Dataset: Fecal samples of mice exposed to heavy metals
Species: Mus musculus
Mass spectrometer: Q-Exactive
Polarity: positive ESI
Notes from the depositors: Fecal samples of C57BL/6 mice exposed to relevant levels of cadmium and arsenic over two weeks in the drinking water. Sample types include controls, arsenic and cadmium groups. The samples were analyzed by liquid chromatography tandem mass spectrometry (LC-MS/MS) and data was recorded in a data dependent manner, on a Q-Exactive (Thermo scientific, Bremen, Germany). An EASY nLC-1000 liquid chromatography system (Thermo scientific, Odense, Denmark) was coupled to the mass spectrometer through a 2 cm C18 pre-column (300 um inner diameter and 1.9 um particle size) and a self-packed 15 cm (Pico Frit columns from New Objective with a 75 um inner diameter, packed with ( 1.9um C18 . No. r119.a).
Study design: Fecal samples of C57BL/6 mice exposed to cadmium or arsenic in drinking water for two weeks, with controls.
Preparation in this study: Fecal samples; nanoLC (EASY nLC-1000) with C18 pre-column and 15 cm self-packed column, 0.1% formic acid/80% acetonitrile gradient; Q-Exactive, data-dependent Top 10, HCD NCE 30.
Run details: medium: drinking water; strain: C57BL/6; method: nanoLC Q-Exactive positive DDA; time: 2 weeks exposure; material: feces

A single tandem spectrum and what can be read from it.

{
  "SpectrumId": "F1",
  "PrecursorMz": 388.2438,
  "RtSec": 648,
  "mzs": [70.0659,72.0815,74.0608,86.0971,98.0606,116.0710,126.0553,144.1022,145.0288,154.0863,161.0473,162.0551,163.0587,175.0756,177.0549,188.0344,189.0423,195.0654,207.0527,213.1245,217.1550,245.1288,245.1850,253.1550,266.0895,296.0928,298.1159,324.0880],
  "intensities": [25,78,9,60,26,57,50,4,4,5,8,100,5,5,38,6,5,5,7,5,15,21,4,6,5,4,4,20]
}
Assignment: Fragments with one fitting formula: 116.0710 C5H10NO2+, 98.0606 C5H8NO+, 86.0971 C5H12N+, 74.0608 C3H8NO+, 72.0815 C4H10N+, 70.0659 C4H8N+. Often a marker: 86.0971 (leucine or isoleucine immonium), 70.0659 (proline immonium); isomers are possible.
